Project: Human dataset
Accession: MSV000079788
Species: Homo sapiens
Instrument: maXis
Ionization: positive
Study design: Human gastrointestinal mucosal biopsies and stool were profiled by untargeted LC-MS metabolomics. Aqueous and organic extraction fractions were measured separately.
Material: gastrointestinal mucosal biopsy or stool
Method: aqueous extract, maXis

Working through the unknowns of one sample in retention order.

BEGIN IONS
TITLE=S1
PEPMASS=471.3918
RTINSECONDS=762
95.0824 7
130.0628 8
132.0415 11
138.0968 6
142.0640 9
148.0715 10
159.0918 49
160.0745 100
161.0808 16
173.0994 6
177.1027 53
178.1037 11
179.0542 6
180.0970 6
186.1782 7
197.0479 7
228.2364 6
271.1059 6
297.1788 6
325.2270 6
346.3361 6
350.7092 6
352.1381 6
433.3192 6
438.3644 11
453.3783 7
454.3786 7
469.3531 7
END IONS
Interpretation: Composition C30H51N2O2+; not identified further. This scan alone may not settle the call.

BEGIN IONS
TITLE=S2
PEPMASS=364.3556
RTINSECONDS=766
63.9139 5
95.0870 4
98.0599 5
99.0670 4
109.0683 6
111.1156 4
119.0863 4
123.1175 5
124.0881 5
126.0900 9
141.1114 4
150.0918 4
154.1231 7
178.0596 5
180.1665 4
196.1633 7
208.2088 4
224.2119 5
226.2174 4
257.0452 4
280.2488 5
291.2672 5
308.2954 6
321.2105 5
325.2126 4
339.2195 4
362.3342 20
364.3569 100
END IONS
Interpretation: Ion formula probably C24H46NO+.

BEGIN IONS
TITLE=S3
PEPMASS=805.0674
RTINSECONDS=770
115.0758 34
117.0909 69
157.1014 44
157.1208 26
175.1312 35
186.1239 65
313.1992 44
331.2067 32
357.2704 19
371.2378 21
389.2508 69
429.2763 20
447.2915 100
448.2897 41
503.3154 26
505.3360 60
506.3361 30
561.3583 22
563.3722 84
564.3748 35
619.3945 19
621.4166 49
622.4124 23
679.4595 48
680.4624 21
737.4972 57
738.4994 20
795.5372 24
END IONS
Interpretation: Low-mass fragments fit 157.1014 C12H13+, 115.0758 C6H11O2+.

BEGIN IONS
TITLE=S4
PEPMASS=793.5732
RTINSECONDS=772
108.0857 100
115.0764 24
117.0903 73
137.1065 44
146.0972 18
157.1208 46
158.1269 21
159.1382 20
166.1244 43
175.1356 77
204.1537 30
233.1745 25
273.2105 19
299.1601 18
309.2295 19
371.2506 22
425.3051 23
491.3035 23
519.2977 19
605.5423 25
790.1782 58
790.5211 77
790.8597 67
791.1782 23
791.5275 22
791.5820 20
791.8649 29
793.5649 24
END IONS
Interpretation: Ion formula probably C46H82O8P+. This ion alone may not settle the call. Some main peaks are unassigned, so the spectrum may be mixed.

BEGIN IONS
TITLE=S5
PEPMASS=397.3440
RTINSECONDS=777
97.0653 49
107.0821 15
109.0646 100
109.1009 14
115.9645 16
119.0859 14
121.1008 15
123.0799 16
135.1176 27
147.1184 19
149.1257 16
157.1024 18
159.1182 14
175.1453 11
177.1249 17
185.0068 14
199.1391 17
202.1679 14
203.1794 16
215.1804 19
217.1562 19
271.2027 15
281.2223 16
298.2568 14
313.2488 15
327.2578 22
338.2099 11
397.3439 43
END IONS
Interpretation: Ion formula probably C28H45O+.

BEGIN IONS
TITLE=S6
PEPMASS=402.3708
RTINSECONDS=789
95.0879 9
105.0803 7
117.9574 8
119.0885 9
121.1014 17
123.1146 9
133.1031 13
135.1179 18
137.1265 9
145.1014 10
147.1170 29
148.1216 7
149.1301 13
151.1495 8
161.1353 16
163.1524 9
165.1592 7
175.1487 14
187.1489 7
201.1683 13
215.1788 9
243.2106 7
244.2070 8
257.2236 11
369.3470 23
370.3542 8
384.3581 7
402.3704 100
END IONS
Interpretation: Composition C27H48NO+; not identified further.

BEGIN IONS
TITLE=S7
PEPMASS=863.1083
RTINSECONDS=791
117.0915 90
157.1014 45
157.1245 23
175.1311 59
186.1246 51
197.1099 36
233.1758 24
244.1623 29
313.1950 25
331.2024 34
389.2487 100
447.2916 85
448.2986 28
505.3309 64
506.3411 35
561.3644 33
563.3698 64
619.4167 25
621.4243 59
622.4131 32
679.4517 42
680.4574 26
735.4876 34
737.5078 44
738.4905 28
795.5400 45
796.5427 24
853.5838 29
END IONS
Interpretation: Low-mass fragments fit 157.1014 C12H13+, 117.0915 C6H13O2+.

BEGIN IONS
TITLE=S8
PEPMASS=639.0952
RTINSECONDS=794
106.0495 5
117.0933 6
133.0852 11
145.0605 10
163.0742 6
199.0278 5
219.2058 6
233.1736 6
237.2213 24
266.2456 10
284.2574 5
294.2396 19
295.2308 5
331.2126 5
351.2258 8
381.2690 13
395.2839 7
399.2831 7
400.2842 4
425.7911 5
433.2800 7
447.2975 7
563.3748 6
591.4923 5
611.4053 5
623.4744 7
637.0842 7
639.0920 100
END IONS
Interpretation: Low-mass fragments fit 145.0605 C5H9N2O3+, 106.0495 C3H8NO3+.
